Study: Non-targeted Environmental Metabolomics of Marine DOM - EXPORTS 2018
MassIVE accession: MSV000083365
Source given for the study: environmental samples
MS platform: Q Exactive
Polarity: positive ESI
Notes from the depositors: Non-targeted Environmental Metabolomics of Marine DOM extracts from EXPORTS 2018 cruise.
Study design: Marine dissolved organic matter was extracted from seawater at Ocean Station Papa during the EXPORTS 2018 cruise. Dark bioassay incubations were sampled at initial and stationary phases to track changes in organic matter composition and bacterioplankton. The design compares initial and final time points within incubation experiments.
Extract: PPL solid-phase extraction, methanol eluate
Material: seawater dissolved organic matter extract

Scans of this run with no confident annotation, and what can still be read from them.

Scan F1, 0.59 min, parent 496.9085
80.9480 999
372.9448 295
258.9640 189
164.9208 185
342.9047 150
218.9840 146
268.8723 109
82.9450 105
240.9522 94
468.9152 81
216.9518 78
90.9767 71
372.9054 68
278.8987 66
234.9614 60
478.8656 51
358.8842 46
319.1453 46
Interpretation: Reads as inorganic or metal-containing ion.

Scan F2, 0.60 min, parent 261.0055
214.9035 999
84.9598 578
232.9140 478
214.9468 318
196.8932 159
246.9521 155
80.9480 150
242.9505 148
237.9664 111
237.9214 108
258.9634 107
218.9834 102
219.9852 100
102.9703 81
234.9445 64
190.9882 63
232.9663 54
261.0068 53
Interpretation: Reads as inorganic or metal-containing ion.

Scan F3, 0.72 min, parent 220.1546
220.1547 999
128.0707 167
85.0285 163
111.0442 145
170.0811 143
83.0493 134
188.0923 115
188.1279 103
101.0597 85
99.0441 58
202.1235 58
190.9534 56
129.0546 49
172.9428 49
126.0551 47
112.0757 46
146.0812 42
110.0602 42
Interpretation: Neutral losses: CH4O to 188.1279. Main product ions: 188.1279 C9H18NO3+, 111.0442 C6H7O2+, 85.0285 C4H5O2+, 83.0493 C5H7O+. C10H22NO4+; most likely C10H21NO4 as [M+H]+. No structure assigned.

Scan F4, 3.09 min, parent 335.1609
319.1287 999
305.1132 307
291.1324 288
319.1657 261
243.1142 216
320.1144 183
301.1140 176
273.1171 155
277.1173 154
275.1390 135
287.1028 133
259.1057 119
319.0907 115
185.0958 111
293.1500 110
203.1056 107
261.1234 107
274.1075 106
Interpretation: Neutral losses: C2H2O to 293.1500, C2H4O2 to 275.1390. Formula: undetermined. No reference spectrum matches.

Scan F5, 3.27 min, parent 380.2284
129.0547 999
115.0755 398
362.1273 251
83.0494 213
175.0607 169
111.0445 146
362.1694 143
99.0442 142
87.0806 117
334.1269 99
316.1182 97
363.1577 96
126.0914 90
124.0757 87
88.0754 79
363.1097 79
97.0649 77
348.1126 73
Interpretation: Candidate ion formulas, none certain: C17H34NO8+ (score 0.54, explains 69%). If C17H34NO8+: fragments: 175.0607 C7H11O5+, 129.0547 C6H9O3+, 115.0755 C6H11O2+, 111.0445 C6H7O2+, 99.0442 C5H7O2+, 83.0494 C5H7O+. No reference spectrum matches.

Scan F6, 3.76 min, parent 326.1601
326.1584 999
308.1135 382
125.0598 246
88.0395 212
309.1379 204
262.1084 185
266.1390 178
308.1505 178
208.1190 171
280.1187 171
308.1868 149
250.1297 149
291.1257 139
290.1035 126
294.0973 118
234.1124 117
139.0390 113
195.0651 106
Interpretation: Neutral losses: H2O to 308.1505, C2H6O to 280.1187, C2H4O2 to 266.1390. Fragments: 125.0598 C7H9O2+, 88.0395 C3H6NO2+. Composition C16H24NO6+; not identified further.

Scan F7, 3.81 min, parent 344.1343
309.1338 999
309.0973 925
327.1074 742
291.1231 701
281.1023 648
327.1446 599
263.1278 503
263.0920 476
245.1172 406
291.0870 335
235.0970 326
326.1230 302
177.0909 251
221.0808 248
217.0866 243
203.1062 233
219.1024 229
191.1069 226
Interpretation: Neutral losses: NH3 to 327.1074, H2O to 326.1230, H2O + NH3 to 309.0973. Main product ions: 327.1074 C15H19O8+, 309.0973 C15H17O7+, 281.1023 C14H17O6+, 263.0920 C14H15O5+. Composition C15H22NO8+; not identified further.

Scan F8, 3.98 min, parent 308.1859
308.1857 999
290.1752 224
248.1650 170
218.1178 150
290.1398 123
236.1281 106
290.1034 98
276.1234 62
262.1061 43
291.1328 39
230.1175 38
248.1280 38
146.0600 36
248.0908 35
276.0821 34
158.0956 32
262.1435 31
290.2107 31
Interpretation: Neutral losses: H2O to 290.1752, C2H6O to 262.1435, C2H4O2 to 248.1650. Main product ions: 290.1752 C17H24NO3+, 248.1650 C15H22NO2+, 218.1178 C13H16NO2+. C17H26NO4+; most likely C17H25NO4 as [M+H]+. No structure assigned.

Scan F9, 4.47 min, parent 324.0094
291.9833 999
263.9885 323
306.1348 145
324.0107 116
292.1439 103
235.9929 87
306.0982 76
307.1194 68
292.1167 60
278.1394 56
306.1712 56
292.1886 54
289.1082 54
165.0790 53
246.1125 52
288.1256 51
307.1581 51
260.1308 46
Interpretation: Neutral losses: CH4O to 291.9833, C2H4O2 to 263.9885. Peaks explained: 291.9833 C13H7ClNO3S+, 263.9885 C12H7ClNO2S+. C14H11ClNO4S+; most likely C14H10ClNO4S as [M+H]+. No structure assigned.

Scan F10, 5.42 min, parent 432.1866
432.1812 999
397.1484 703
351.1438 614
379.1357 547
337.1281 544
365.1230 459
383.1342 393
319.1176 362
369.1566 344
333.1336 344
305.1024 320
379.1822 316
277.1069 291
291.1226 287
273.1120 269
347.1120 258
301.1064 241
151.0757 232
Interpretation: Neutral losses: H2O + NH3 to 397.1484. By mass alone: 151.0757 C9H11O2+. Formula: undetermined. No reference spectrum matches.

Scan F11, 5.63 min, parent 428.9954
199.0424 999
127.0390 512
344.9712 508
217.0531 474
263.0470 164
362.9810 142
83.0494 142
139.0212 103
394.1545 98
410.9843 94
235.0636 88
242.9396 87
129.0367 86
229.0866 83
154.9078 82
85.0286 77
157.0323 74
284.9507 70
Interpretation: By mass alone: 127.0390 C6H7O3+, 85.0286 C4H5O2+, 83.0494 C5H7O+. Formula: undetermined. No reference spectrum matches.

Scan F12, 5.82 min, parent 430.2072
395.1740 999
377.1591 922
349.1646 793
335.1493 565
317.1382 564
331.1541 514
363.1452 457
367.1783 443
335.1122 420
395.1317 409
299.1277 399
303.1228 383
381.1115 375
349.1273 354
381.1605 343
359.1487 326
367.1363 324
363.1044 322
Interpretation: Fragments: 377.1591 C20H25O7+, 363.1452 C19H23O7+, 349.1646 C19H25O6+, 335.1493 C18H23O6+, 331.1541 C19H23O5+, 317.1382 C18H21O5+. C20H32NO9+; most likely C20H28O9 as [M+NH4]+. No structure assigned.

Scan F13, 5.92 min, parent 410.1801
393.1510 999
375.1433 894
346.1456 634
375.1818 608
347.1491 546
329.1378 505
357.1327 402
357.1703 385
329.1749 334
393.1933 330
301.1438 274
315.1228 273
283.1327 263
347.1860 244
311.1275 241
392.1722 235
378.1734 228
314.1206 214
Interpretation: Neutral losses: H2O + NH3 to 375.1433. C20H28NO8+; most likely C20H24O8 as [M+NH4]+. No structure assigned.

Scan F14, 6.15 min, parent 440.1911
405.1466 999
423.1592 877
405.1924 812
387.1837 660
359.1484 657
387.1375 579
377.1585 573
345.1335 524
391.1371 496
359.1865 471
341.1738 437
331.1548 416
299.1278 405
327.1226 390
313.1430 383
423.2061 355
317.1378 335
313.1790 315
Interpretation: Fragments: 377.1585 C20H25O7+, 359.1484 C20H23O6+. Composition C21H30NO9+; not identified further.

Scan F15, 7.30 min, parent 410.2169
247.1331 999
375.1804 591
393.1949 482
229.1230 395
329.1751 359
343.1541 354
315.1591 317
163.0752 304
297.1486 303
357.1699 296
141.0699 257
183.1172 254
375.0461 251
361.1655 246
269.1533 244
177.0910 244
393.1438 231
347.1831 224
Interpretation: Neutral losses: H2O + NH3 to 375.1804. Fragment formulas: 375.1804 C21H27O6+, 343.1541 C20H23O5+, 329.1751 C20H25O4+, 315.1591 C19H23O4+, 247.1331 C15H19O3+, 229.1230 C15H17O2+. Tentative composition C21H32NO7+.

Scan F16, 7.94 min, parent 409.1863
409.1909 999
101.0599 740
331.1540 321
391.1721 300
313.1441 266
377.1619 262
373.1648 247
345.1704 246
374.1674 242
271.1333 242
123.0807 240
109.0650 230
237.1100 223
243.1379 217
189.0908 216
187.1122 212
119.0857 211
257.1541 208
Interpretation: Neutral losses: 2 H2O to 373.1648, CH2O2 + H2O to 345.1704. By mass alone: 119.0857 C9H11+, 109.0650 C7H9O+, 101.0599 C5H9O2+. Formula: undetermined. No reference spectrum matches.

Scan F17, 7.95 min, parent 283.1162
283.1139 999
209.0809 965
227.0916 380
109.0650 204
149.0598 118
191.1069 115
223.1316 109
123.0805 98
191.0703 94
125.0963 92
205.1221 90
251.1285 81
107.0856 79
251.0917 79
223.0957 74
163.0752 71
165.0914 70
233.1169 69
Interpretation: By mass alone: 165.0914 C10H13O2+, 125.0963 C8H13O+, 109.0650 C7H9O+, 107.0856 C8H11+. Formula: undetermined. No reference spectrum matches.

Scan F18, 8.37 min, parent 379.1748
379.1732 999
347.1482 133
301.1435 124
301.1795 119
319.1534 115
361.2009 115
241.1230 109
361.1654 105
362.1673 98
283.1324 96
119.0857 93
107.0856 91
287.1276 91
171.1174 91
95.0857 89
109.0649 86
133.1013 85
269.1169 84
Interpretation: Neutral losses: H2O to 361.1654, CH4O to 347.1482, C2H4O2 to 319.1534. Assigned ions: 361.1654 C20H25O6+, 347.1482 C19H23O6+, 319.1534 C18H23O5+, 301.1795 C19H25O3+, 301.1435 C18H21O4+, 241.1230 C16H17O2+. C20H27O7+; most likely C20H26O7 as [M+H]+. No structure assigned.
Candidates for C20H26O7 [M+H]+, with the chance of each: COC(=O)CC1OC(=O)C=C2C3(C)CCCC(C)(C(C)=O)C3C(O)C3OC213 5%; Chaparrinone, CC1=CC(=O)C(O)C2(C)C1CC1OC(=O)CC3C(C)C(O)C4(O)OCC13C42 5%; something else 90%

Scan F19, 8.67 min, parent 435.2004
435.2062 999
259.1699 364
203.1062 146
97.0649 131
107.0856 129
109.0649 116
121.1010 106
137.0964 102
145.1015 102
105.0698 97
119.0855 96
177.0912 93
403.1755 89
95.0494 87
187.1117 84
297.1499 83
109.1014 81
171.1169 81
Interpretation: By mass alone: 137.0964 C9H13O+, 121.1010 C9H13+, 109.0649 C7H9O+, 107.0856 C8H11+, 97.0649 C6H9O+. Candidate ion formulas, none certain: C23H31O8+ (score 0.22, explains 91%). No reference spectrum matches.

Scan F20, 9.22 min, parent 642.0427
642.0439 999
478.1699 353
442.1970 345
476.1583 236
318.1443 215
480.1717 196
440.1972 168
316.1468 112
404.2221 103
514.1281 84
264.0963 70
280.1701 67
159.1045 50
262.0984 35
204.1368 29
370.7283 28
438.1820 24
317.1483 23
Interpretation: Formula: undetermined. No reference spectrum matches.

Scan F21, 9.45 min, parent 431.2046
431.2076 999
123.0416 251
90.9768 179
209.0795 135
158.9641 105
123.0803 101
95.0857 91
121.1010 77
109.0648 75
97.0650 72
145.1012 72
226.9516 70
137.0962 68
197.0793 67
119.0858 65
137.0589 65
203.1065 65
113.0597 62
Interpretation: By mass alone: 145.1012 C11H13+, 121.1010 C9H13+, 109.0648 C7H9O+, 97.0650 C6H9O+, 95.0857 C7H11+. Formula: undetermined. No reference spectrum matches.

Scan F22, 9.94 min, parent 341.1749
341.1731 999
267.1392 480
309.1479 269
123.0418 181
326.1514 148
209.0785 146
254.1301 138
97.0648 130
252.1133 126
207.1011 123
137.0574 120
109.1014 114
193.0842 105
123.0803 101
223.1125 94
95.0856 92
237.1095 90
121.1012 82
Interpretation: Neutral losses: CH4O to 309.1479. By mass alone: 121.1012 C9H13+, 109.1014 C8H13+, 97.0648 C6H9O+, 95.0856 C7H11+. Formula: undetermined. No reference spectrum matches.

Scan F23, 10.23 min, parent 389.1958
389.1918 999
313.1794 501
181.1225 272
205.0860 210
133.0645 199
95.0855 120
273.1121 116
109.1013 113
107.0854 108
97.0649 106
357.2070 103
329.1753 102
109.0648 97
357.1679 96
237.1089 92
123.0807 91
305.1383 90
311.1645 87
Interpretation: Neutral losses: C2H4O2 to 329.1753. Candidate ion formulas, none certain: C22H29O6+ (score 0.76, explains 87%). If C22H29O6+: fragments: 313.1794 C20H25O3+, 181.1225 C11H17O2+. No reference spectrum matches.

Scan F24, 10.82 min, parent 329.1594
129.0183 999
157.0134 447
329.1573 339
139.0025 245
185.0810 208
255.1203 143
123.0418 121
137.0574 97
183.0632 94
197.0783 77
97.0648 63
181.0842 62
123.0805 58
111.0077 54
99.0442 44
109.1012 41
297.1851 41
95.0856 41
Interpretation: Peaks explained: 185.0810 C9H13O4+, 157.0134 C6H5O5+, 129.0183 C5H5O4+, 97.0648 C6H9O+. Tentative composition C16H25O7+.
